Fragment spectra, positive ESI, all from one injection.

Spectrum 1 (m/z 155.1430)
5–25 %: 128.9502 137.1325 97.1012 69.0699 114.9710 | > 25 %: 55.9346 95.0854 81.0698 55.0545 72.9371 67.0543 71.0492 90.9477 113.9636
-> Likely formula C10H18O ([M+H]+, ion C10H19O+). (p = 0.82).
Assigned peaks: 55.0545 = C4H7+ | 67.0543 = C5H7+ (loss of C5H12O) | 69.0699 = C5H9+ (loss of C5H10O) | 71.0492 = C4H7O+ (loss of C6H12) | 81.0698 = C6H9+ (loss of C4H10O) | 95.0854 = C7H11+ (loss of C3H8O) | 97.1012 = C7H13+ (loss of C3H6O) | 137.1325 = C10H17+ (loss of H2O)

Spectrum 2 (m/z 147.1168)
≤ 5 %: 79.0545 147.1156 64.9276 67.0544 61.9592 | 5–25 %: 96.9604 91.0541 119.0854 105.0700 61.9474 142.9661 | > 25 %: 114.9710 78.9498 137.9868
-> Ion formula C11H15+; adduct and structure open. Some main peaks are unassigned, so the spectrum may be mixed.

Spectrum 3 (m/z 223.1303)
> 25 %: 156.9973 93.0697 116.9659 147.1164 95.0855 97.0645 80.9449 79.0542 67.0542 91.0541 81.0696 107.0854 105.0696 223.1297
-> Tentative composition C11H20NaO3+. The call may need more than this one scan. (p = 0.65).
Assigned peaks: 67.0542 = C5H7+ | 79.0542 = C6H7+ | 81.0696 = C6H9+ | 91.0541 = C7H7+ | 93.0697 = C7H9+ | 95.0855 = C7H11+ | 97.0645 = C6H9O+ | 105.0696 = C8H9+ | 107.0854 = C8H11+ | 147.1164 = C11H15+ (loss of H5NaO3) | 223.1297 = precursor

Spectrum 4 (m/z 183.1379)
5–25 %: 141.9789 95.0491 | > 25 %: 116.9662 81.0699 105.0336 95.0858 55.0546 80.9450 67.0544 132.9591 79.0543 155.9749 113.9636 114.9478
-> Likely formula C11H18O2 ([M+H]+, ion C11H19O2+). Some main peaks are unassigned, so the spectrum may be mixed.

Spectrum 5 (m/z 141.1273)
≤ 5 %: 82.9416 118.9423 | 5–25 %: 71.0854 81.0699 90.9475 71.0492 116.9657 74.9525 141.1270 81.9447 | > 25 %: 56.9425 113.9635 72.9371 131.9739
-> Tentative composition C9H17O+. Some main peaks are unassigned, so the spectrum may be mixed.

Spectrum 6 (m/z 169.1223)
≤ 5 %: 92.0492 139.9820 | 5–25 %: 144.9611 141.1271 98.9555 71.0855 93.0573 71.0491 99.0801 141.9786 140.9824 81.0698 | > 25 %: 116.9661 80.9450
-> Likely formula C10H16O2 ([M+H]+, ion C10H17O2+). Some main peaks are unassigned, so the spectrum may be mixed.

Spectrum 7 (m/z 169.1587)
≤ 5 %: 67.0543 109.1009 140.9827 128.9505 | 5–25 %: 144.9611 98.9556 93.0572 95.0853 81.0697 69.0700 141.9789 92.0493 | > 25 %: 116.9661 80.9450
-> Likely formula C11H20O ([M+H]+, ion C11H21O+). Some main peaks are unassigned, so the spectrum may be mixed.

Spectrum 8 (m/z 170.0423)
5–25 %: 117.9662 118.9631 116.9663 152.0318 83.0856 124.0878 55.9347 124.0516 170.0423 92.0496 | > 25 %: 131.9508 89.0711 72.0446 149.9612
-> Tentative composition C5H9NNaO4+. The call may need more than this one scan. Some main peaks are unassigned, so the spectrum may be mixed.

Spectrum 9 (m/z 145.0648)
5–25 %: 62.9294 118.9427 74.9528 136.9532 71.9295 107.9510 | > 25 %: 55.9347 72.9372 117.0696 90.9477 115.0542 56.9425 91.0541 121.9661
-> Ion formula C10H9O+; adduct and structure open. Some main peaks are unassigned, so the spectrum may be mixed.

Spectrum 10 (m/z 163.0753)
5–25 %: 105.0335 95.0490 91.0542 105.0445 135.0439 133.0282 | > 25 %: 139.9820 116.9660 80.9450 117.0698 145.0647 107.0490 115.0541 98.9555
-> Tentative composition C10H11O2+. The call may need more than this one scan.

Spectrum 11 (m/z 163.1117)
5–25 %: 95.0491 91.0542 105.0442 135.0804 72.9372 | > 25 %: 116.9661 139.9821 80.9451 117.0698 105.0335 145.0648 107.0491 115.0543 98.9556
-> Tentative composition C11H15O+. Some main peaks are unassigned, so the spectrum may be mixed.

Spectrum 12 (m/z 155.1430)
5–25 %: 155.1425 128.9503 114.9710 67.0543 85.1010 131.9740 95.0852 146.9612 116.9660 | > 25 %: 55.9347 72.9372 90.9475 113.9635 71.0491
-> Tentative composition C10H19O+. Some main peaks are unassigned, so the spectrum may be mixed.

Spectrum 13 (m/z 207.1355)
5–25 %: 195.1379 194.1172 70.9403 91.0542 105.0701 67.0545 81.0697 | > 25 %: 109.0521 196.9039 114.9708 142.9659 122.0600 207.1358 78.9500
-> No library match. Formula: undetermined. Fragments with one fitting formula: 81.0697 C6H9+, 67.0545 C5H7+.

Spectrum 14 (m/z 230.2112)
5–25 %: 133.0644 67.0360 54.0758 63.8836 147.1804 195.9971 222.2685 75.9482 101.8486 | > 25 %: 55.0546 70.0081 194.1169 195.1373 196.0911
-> Tentative composition C13H28NO2+. Some main peaks are unassigned, so the spectrum may be mixed.

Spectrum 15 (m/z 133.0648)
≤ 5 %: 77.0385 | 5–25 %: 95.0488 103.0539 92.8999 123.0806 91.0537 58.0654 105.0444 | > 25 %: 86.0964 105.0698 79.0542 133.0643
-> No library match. Formula: undetermined. Losses from the precursor: CO to 105.0698, CH2O to 103.0539. Fragments with one fitting formula: 105.0698 C8H9+, 105.0444 C6H5N2+, 103.0539 C8H7+, 91.0537 C7H7+, 86.0964 C5H12N+, 79.0542 C6H7+, 58.0654 C3H8N+. Possible markers: 86.0964 (leucine or isoleucine immonium).

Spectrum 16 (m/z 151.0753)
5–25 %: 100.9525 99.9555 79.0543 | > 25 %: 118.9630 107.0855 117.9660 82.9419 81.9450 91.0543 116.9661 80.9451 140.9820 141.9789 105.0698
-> Tentative composition C9H11O2+. Some main peaks are unassigned, so the spectrum may be mixed.

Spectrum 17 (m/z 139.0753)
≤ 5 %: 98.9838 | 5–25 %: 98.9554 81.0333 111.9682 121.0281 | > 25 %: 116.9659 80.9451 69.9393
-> Likely formula C8H10O2 ([M+H]+, ion C8H11O2+). Some main peaks are unassigned, so the spectrum may be mixed.

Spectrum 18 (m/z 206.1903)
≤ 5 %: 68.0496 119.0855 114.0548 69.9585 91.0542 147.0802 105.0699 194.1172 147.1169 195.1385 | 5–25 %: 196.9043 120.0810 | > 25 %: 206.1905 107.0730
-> Likely formula C14H23N ([M+H]+, ion C14H24N+). Class: Pyridines and derivatives. (p = 0.80).
Assigned peaks: 68.0496 = C4H6N+ | 91.0542 = C7H7+ | 107.0730 = C7H9N+• | 119.0855 = C9H11+ (loss of C5H13N) | 120.0810 = C8H10N+ (loss of C6H14) | 206.1905 = precursor
Ranked candidates for C14H23N [M+H]+: 2-methyl-5-octylpyridine, CCCCCCCCc1ccc(C)nc1 0.14 | 2-methyl-6-octylpyridine, CCCCCCCCc1cccc(C)n1 0.12 | 2-methyl-4-octylpyridine, CCCCCCCCc1ccnc(C)c1 0.04 | something else 0.70

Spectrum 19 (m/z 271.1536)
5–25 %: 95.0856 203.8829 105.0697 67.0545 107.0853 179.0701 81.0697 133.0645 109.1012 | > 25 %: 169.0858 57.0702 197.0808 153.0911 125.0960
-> Likely formula C14H22O5 ([M+H]+, ion C14H23O5+). (p = 0.83).
Assigned peaks: 57.0702 = C4H9+ | 67.0545 = C5H7+ | 81.0697 = C6H9+ | 95.0856 = C7H11+ | 105.0697 = C8H9+ | 107.0853 = C8H11+ | 109.1012 = C8H13+ | 125.0960 = C8H13O+ | 133.0645 = C9H9O+ | 153.0911 = C9H13O2+ | 169.0858 = C9H13O3+ | 197.0808 = C10H13O4+ (loss of C4H10O)

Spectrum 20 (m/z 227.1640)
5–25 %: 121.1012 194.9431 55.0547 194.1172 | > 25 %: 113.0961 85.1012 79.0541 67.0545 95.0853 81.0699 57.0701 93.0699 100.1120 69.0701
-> Likely formula C13H22O3 ([M+H]+, ion C13H23O3+). (p = 0.79).
Assigned peaks: 55.0547 = C4H7+ | 57.0701 = C4H9+ | 67.0545 = C5H7+ | 69.0701 = C5H9+ | 79.0541 = C6H7+ | 81.0699 = C6H9+ | 85.1012 = C6H13+ | 93.0699 = C7H9+ | 95.0853 = C7H11+ | 113.0961 = C7H13O+ | 121.1012 = C9H13+

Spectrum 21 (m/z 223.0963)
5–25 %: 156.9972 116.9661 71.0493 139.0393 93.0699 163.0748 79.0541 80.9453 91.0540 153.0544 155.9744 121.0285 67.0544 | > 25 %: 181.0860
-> Ion formula C12H15O4+; adduct and structure open. (p = 1.00).
Assigned peaks: 67.0544 = C5H7+ | 71.0493 = C4H7O+ | 79.0541 = C6H7+ | 91.0540 = C7H7+ | 93.0699 = C7H9+ | 121.0285 = C7H5O2+ | 139.0393 = C7H7O3+ (loss of C5H8O) | 153.0544 = C8H9O3+ (loss of C4H6O) | 163.0748 = C10H11O2+ (loss of C2H4O2) | 181.0860 = C10H13O3+ (loss of C2H2O)
Ranked candidates for C12H16O5 [M+H-H2O]+: CMPF, CCCc1oc(CCC(=O)O)c(C(=O)O)c1C 0.30 | something else 0.70

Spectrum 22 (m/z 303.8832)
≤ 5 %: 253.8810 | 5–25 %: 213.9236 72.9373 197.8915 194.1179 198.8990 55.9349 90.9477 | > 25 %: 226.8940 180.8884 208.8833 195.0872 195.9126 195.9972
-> Likely inorganic or metal-containing ion. (p = 0.65).

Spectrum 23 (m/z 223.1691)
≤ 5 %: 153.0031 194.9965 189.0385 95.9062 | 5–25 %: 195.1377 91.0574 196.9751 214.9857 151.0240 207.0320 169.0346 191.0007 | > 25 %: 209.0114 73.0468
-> Tentative composition C14H23O2+. The call may need more than this one scan. Some main peaks are unassigned, so the spectrum may be mixed.

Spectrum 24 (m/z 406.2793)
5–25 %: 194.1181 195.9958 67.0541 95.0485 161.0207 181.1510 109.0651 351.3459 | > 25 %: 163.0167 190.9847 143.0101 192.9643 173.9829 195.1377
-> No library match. Formula: undetermined. Fragments with one fitting formula: 109.0651 C7H9O+, 67.0541 C5H7+.

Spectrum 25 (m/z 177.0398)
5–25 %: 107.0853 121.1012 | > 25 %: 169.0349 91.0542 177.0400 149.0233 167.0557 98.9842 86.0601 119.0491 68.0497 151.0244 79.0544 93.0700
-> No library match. Formula: undetermined.

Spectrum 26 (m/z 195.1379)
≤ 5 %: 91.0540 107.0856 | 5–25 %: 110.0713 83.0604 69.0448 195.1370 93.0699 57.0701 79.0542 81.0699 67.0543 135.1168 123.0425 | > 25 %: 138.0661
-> Ion formula C12H19O2+; adduct and structure open.

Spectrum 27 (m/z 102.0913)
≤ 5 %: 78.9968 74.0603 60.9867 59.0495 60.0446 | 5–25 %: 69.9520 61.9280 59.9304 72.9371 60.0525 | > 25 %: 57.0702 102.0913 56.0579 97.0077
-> Ion formula C5H12NO+; adduct and structure open.

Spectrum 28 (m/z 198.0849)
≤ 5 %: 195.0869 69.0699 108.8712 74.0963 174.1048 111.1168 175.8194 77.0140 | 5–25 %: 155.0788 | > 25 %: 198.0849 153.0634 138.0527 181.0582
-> [M+Na]+ of C6H13N3O3, probably Citrulline, NC(=O)NCCCC(N)C(=O)O. Class: Carboxylic acids and derivatives. (p = 0.88).
Assigned peaks: 138.0527 = C5H9NNaO2+ (loss of CH4N2O) | 153.0634 = C5H10N2NaO2+ (loss of CH3NO) | 155.0788 = C5H12N2NaO2+ (loss of HNCO) | 181.0582 = C6H10N2NaO3+ (loss of NH3) | 198.0849 = precursor
Ranked candidates for C6H13N3O3 [M+Na]+: Citrulline, NC(=O)NCCCC(N)C(=O)O 0.88 | something else 0.12

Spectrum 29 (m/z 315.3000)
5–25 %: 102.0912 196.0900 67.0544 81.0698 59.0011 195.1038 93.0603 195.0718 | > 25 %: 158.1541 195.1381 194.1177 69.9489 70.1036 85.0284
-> Possibly a dimer of the ion at 158.1541. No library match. Formula: undetermined. Fragments with one fitting formula: 158.1541 C9H20NO+, 102.0912 C5H12NO+, 85.0284 C4H5O2+, 81.0698 C6H9+, 67.0544 C5H7+.
